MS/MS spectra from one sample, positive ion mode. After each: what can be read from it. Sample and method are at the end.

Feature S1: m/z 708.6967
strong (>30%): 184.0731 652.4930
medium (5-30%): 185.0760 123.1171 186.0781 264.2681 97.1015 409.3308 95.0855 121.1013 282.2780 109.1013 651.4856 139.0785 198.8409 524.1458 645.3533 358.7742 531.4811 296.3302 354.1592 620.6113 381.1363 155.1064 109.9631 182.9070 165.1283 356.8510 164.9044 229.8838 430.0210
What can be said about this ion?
Small ions: 165.1283 C11H17O+, 123.1171 C9H15+, 121.1013 C9H13+, 109.1013 C8H13+, 97.1015 C7H13+, 95.0855 C7H11+. Formula: undetermined. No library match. tR 3916 s.

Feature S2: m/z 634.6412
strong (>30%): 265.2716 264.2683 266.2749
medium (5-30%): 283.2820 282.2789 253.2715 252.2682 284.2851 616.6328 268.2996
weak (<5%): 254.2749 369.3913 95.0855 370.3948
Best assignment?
Best ion formula, uncertain: C42H82NO2+. What was isolated is the M+2 isotope of that ion. tR 3916 s.

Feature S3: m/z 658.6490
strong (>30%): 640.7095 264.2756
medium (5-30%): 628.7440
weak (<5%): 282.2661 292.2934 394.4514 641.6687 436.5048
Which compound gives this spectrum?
The ion is C44H84NO2+. A better scan would help confirm this. Much of the strong signal is not assigned to this ion. tR 3920 s.

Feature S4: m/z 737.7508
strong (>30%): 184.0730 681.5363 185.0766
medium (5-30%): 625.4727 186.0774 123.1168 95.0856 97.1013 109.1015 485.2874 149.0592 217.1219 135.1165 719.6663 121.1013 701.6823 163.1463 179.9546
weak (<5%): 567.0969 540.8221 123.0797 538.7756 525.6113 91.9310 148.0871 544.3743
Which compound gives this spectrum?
Small ions: 135.1165 C10H15+, 123.1168 C9H15+, 121.1013 C9H13+, 109.1015 C8H13+, 97.1013 C7H13+, 95.0856 C7H11+. Formula: undetermined. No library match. tR 3923 s.

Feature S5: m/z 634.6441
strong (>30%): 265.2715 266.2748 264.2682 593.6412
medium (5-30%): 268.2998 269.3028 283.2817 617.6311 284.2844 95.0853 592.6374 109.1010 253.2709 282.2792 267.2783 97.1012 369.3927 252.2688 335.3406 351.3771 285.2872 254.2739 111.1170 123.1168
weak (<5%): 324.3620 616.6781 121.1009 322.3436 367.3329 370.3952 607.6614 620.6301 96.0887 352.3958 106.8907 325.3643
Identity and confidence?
Small ions: 123.1168 C9H15+, 111.1170 C8H15+, 109.1010 C8H13+, 97.1012 C7H13+, 95.0853 C7H11+. Formula: undetermined. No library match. tR 3913 s.

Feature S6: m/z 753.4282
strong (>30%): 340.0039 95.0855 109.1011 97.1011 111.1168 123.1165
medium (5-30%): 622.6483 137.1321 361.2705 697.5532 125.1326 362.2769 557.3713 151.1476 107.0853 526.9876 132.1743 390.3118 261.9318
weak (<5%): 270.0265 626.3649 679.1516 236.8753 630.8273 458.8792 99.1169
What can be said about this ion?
Small ions: 151.1476 C11H19+, 137.1321 C10H17+, 125.1326 C9H17+, 123.1165 C9H15+, 111.1168 C8H15+, 109.1011 C8H13+, 107.0853 C8H11+, 97.1011 C7H13+, 95.0855 C7H11+. Formula: undetermined. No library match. tR 3883 s.

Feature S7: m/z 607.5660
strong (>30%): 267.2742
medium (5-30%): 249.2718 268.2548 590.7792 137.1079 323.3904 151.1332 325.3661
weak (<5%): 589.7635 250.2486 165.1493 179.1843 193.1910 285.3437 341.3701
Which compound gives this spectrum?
The ion is C39H75O4+. A better scan would help confirm this. tR 3891 s.

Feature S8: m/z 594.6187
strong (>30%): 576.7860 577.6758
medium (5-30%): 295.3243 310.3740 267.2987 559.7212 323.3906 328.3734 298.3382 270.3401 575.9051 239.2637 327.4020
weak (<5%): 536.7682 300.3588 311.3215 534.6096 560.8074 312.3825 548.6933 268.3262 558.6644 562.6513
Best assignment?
Best ion formula, uncertain: C39H80NO2+. This ion alone may not settle the call. tR 3885 s.

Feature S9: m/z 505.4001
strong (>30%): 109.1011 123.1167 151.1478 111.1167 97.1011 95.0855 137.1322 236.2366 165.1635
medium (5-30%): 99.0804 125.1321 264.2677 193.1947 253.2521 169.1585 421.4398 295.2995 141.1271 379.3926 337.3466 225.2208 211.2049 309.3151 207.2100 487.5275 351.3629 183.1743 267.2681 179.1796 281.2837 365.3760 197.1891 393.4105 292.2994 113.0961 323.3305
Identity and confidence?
Tentative formulas, best first: C30H53N2O4+ 0.62. Top candidate: [M+H]+ of C30H52N2O4. Under C30H53N2O4+: fragment formulas: 393.4105 C27H53O+, 379.3926 C26H51O+, 365.3760 C25H49O+, 351.3629 C24H47O+, 337.3466 C23H45O+, 323.3305 C22H43O+, 309.3151 C21H41O+, 295.2995 C20H39O+, 292.2994 C20H38N+, 281.2837 C19H37O+, 267.2681 C18H35O+, 264.2677 C18H34N+, 253.2521 C17H33O+, 236.2366 C16H30N+, 225.2208 C15H29O+, 211.2049 C14H27O+, 207.2100 C15H27+, 197.1891 C13H25O+, 193.1947 C14H25+, 183.1743 C12H23O+, 179.1796 C13H23+, 169.1585 C11H21O+, 165.1635 C12H21+, 151.1478 C11H19+, 141.1271 C9H17O+, 137.1322 C10H17+, 125.1321 C9H17+, 123.1167 C9H15+, 113.0961 C7H13O+, 111.1167 C8H15+, 109.1011 C8H13+, 99.0804 C6H11O+, 97.1011 C7H13+, 95.0855 C7H11+. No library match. tR 3907 s.

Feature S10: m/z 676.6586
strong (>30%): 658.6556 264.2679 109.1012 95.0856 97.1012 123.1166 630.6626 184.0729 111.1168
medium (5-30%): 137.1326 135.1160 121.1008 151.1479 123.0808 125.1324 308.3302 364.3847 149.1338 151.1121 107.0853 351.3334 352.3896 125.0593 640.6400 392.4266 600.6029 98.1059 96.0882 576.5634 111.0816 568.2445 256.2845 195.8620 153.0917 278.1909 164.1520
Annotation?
Small ions: 151.1479 C11H19+, 151.1121 C10H15O+, 137.1326 C10H17+, 135.1160 C10H15+, 125.1324 C9H17+, 123.1166 C9H15+, 123.0808 C8H11O+, 121.1008 C9H13+, 111.1168 C8H15+, 109.1012 C8H13+, 107.0853 C8H11+, 97.1012 C7H13+, 95.0856 C7H11+. Formula: undetermined. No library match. tR 3921 s.

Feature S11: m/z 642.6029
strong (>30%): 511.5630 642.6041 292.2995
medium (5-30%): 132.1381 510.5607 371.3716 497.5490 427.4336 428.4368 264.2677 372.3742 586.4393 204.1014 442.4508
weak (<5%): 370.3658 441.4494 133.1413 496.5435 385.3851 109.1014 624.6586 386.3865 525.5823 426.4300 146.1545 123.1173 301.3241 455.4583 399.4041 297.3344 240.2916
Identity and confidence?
Best ion formula, uncertain: C39H80NO5+. tR 3888 s.

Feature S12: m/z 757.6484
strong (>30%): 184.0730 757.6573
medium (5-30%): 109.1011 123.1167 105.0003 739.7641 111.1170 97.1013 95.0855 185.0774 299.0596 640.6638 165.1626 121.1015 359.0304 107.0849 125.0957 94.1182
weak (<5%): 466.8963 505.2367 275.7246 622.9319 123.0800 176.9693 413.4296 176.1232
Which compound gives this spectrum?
Small ions: 123.1167 C9H15+, 121.1015 C9H13+, 111.1170 C8H15+, 109.1011 C8H13+, 107.0849 C8H11+, 97.1013 C7H13+, 95.0855 C7H11+. Formula: undetermined. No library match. tR 3931 s.

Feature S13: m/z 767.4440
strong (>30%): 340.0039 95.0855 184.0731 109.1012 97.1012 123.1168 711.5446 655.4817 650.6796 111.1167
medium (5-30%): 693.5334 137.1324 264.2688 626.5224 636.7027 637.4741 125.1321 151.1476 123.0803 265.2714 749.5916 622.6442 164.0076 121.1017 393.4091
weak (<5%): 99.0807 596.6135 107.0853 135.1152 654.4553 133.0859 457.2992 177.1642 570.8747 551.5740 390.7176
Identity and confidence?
Small ions: 151.1476 C11H19+, 137.1324 C10H17+, 125.1321 C9H17+, 123.1168 C9H15+, 121.1017 C9H13+, 111.1167 C8H15+, 109.1012 C8H13+, 97.1012 C7H13+, 95.0855 C7H11+. Formula: undetermined. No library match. tR 3890 s.

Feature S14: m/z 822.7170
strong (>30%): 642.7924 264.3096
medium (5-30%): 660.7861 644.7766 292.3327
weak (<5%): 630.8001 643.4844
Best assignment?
The ion is C50H96NO7+. A better scan would help confirm this. Much of the strong signal is not assigned to this ion. tR 3900 s.

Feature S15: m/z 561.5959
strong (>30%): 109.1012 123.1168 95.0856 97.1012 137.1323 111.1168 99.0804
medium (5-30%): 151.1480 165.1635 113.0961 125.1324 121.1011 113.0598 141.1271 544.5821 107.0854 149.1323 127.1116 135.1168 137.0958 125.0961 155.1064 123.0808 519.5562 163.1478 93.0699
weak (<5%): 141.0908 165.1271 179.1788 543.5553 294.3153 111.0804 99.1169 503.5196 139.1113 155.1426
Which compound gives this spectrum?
Small ions: 165.1635 C12H21+, 163.1478 C12H19+, 151.1480 C11H19+, 149.1323 C11H17+, 137.1323 C10H17+, 135.1168 C10H15+, 125.1324 C9H17+, 123.1168 C9H15+, 123.0808 C8H11O+, 121.1011 C9H13+, 111.1168 C8H15+, 109.1012 C8H13+, 107.0854 C8H11+, 97.1012 C7H13+, 95.0856 C7H11+, 93.0699 C7H9+. Tentative formulas, best first: C39H77O+ 0.47. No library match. tR 3885 s.

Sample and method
Species: Homo sapiens
Acquired on: LTQ Orbitrap Velos
Sample: time: 36 h; material: primary lung fibroblasts; method: lipidomics LC-MS/MS, HSST3 column, positive mode; treatment: icMERS-CoV infection
Study: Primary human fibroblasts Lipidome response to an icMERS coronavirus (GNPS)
